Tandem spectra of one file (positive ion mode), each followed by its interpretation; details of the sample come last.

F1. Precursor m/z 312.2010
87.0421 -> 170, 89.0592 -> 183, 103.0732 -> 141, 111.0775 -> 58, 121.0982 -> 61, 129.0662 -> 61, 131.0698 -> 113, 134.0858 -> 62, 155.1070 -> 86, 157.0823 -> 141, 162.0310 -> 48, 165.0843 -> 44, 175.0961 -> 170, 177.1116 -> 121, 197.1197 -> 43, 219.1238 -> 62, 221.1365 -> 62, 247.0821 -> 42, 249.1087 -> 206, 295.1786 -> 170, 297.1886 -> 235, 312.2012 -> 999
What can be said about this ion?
Ion formula probably C13H30NO7+. This spectrum alone may not be enough to confirm it. tR 207 s.

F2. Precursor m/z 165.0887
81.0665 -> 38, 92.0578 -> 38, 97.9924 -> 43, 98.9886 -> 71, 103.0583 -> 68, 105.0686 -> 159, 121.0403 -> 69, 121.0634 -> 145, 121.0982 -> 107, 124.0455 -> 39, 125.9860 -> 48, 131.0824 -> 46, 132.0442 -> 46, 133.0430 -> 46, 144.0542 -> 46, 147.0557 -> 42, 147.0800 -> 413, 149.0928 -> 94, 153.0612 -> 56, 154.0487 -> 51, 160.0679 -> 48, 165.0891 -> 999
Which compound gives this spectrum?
Mass differences fit CO2 to 121.0982. Low-mass fragments fit 105.0686 C8H9+. tR 207 s.

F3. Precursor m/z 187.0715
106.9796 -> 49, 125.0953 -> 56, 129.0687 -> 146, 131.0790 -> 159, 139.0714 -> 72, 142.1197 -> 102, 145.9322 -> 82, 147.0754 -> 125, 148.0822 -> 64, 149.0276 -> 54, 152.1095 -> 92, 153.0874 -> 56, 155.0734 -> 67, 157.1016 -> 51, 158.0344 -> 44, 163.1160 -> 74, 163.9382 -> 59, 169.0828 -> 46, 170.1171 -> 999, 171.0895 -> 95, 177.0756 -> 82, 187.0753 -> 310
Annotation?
Low-mass fragments fit 147.0754 C5H11N2O3+. tR 207 s.

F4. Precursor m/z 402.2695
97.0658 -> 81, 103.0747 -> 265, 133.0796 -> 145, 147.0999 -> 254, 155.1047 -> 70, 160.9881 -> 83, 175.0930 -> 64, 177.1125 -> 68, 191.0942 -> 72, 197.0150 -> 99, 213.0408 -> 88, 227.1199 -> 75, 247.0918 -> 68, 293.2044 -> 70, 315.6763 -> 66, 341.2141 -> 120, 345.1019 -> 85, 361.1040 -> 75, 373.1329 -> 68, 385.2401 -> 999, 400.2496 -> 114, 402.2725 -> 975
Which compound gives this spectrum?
Mass differences fit NH3 to 385.2401. Low-mass fragments fit 103.0747 C5H11O2+. tR 207 s.

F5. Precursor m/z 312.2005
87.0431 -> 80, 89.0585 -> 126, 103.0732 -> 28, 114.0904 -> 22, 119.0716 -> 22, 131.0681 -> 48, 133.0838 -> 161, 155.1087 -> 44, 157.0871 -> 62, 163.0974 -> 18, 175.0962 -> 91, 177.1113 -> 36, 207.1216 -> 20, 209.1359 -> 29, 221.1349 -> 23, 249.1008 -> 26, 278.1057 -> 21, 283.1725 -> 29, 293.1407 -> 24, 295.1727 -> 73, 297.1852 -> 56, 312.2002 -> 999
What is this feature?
Ion formula probably C13H30NO7+. tR 208 s.

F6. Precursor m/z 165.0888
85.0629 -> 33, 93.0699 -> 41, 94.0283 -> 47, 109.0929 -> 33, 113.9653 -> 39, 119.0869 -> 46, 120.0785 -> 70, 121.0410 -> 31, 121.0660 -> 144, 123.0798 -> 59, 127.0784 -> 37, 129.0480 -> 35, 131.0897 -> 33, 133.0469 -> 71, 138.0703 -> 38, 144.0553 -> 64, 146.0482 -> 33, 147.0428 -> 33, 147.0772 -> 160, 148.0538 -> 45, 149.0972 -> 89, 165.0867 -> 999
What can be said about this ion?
Ion formula probably C8H14NaO2+. This scan alone may not settle the call. tR 208 s.

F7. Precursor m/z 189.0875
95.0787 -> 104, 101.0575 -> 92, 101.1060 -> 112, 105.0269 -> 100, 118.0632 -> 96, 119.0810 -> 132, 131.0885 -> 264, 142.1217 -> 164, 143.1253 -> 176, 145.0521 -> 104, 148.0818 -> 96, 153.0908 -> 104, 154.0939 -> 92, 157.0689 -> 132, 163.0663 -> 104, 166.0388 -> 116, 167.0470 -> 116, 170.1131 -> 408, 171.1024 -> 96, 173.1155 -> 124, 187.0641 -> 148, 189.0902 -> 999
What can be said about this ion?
Low-mass fragments fit 119.0810 C4H11N2O2+, 101.1060 C5H13N2+. tR 208 s.

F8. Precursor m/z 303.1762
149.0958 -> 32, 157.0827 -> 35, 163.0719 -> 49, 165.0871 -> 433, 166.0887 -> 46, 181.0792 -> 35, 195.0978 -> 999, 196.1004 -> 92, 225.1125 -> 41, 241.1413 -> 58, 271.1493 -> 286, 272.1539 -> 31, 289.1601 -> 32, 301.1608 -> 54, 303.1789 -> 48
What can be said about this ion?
The ion is C11H23N6O4+. tR 209 s.

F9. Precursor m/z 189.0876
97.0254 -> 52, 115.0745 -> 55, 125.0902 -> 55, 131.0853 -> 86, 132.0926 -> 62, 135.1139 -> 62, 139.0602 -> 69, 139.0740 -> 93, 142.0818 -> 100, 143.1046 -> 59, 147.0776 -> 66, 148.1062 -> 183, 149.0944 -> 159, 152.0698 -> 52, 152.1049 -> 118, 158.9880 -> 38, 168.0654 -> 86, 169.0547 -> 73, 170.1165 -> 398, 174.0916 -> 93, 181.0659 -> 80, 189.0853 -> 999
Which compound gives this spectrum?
Low-mass fragments fit 115.0745 C6H11O2+. tR 209 s.

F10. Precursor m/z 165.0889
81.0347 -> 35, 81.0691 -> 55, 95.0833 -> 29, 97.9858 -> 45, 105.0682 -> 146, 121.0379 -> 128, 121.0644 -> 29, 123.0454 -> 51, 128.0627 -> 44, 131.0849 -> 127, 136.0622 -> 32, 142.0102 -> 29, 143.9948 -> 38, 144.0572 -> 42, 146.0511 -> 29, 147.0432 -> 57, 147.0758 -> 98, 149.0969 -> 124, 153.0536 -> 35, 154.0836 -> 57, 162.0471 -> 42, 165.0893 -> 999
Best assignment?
Mass differences fit C2H4O2 to 105.0682. Low-mass fragments fit 131.0849 C10H11+, 121.0644 C8H9O+, 81.0691 C6H9+. tR 209 s.

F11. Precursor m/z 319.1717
131.0848 -> 63, 147.0811 -> 55, 151.0706 -> 162, 163.0711 -> 999, 165.0871 -> 144 (C6H9N6+), 177.0872 -> 71, 181.0809 -> 258 (C5H13N2O5+), 195.1006 -> 357, 199.0583 -> 65, 207.1021 -> 88, 211.0963 -> 100, 225.1071 -> 589 (C8H13N6O2+), 226.1105 -> 97, 239.1225 -> 139 (C9H15N6O2+), 240.1232 -> 60, 257.1302 -> 203, 287.1457 -> 222, 301.2014 -> 55, 302.1588 -> 71, 317.1538 -> 343, 317.1859 -> 80, 319.1682 -> 342 (C11H23N6O5+ (precursor))
Annotation?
Tentatively COCN(CO)c1nc(NCO)nc(N(COC)COC)n1 or a related isomer (C11H22N6O5, [M+H]+). Estimated probability 0.51. tR 209 s.
Ranked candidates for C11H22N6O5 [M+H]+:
COCN(CO)c1nc(NCO)nc(N(COC)COC)n1, p=30%
COCNc1nc(N(CO)COC)nc(N(CO)COC)n1, p=24%
something else, p=46%

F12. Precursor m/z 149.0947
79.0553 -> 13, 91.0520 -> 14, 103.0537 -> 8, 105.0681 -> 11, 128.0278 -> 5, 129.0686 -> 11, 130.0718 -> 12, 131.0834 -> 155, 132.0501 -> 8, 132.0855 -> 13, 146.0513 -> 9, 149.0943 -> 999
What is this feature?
Mass differences fit H2O to 131.0834. tR 210 s.

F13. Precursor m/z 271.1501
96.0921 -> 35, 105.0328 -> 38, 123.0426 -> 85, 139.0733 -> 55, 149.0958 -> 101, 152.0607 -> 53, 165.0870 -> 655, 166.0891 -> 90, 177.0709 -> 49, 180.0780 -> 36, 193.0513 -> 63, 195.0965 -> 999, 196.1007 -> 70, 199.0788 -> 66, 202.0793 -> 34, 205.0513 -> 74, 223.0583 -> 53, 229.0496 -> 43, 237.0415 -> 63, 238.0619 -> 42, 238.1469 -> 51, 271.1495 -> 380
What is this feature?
Ion formula probably C10H19N6O3+. This ion alone may not settle the call. tR 210 s.

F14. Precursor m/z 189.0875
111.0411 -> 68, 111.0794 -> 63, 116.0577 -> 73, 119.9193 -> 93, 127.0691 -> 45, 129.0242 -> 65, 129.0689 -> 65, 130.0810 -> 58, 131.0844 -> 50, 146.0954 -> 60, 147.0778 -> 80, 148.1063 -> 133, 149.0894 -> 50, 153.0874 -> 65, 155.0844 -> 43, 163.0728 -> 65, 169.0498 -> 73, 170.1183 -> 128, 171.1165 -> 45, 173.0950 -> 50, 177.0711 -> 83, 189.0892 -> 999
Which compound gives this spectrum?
Mass differences fit C6H6 to 111.0411. Low-mass fragments fit 111.0794 C7H11O+. tR 210 s.

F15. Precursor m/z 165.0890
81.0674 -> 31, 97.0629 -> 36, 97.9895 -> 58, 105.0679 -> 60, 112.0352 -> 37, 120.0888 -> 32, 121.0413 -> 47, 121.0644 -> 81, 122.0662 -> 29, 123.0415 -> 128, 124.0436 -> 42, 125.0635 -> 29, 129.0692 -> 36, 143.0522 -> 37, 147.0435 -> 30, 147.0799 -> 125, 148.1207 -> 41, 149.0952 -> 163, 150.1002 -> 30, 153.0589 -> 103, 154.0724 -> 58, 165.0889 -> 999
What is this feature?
Ion formula probably C8H14NaO2+. This scan alone may not settle the call. tR 210 s.

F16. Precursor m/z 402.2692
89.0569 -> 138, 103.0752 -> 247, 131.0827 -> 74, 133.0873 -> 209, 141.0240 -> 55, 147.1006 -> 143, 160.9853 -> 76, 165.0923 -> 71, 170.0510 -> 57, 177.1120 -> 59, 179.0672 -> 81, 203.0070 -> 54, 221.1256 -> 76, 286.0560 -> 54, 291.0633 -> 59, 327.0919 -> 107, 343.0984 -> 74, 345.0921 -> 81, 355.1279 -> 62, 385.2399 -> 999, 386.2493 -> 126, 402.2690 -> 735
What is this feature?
Mass differences fit NH3 to 385.2399. Low-mass fragments fit 147.1006 C7H15O3+, 103.0752 C5H11O2+. tR 211 s.

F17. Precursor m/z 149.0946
81.0645 -> 8, 91.0549 -> 12, 105.0685 -> 17 (C8H9+), 107.0568 -> 8, 107.0822 -> 6, 108.0490 -> 8, 115.0546 -> 11, 116.0580 -> 13, 121.0645 -> 15 (C8H9O+), 123.1150 -> 6, 128.0192 -> 5, 129.0677 -> 12, 130.0647 -> 15, 131.0578 -> 11, 131.0839 -> 173 (C10H11+), 132.0873 -> 23, 149.0947 -> 999 (C10H13O+ (precursor))
What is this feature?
C10H13O+; most likely C10H12O as [M+H]+. No structure assigned. Estimated probability 0.83. tR 211 s.

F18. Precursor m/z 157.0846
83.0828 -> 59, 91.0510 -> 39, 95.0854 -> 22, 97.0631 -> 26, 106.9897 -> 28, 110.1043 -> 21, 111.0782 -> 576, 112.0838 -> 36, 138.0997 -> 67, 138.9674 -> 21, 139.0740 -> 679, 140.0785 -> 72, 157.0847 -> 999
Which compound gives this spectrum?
Mass differences fit H2O to 139.0740, CH2O2 to 111.0782. tR 211 s.

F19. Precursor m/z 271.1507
123.0450 -> 101, 131.0833 -> 57, 138.0742 -> 46, 149.0917 -> 81 (C5H13N2O3+), 150.0983 -> 49, 151.0720 -> 42, 165.0864 -> 999 (C6H9N6+), 166.0957 -> 49 (C8H12N3O+), 169.0626 -> 39, 177.0708 -> 60, 181.0871 -> 47, 191.0923 -> 64 (C9H11N4O+), 195.0991 -> 936 (C9H13N3O2+•), 196.0987 -> 64, 202.0741 -> 42, 203.1047 -> 43, 211.1603 -> 42, 214.0929 -> 42 (C7H12N5O3+), 219.1193 -> 41 (C6H15N6O3+), 250.0633 -> 49, 253.1475 -> 41, 271.1536 -> 280
Identity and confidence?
Ion formula probably C10H19N6O3+. This ion alone may not settle the call. Estimated probability 0.86. tR 211 s.

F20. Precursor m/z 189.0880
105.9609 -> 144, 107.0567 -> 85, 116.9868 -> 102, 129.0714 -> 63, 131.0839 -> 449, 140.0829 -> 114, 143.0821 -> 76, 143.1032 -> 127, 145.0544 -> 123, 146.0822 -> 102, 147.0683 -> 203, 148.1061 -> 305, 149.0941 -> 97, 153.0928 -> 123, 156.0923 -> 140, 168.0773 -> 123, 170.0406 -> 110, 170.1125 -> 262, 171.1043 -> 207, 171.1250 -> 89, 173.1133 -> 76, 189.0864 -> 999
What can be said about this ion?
Mass differences fit HNCO to 146.0822, CH2O2 to 143.0821. Low-mass fragments fit 131.0839 C10H11+. tR 212 s.

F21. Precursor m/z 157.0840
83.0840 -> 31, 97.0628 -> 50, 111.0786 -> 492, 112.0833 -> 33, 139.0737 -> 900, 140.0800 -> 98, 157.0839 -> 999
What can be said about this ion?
Mass differences fit H2O to 139.0737, CH2O2 to 111.0786. tR 212 s.

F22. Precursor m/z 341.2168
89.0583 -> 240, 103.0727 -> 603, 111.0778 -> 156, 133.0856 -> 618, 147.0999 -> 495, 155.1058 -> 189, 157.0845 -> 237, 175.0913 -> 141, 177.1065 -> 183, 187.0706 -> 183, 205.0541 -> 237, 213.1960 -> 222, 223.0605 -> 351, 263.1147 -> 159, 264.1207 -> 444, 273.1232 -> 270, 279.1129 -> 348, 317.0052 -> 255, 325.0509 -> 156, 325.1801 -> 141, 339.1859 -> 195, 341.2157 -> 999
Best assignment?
The ion is C15H33O8+. This scan alone may not settle the call. Some main peaks are unassigned, so the spectrum may be mixed. tR 213 s.

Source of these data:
Organism listed for the study: Sediment community
Acquired on: maXis
Study design: Standards and controls accompanying a study of the metabolome of Belizean sediment. The runs include pure compound standards, a resin blank and sediment extracts made with different solvents.
Material: sediment extract
Method: maXis
Extract: ethyl acetate
Dataset: Standards and Controls Relating to Belizean Sediment Metabolome Analysis
Keywords: Sediment metabolome
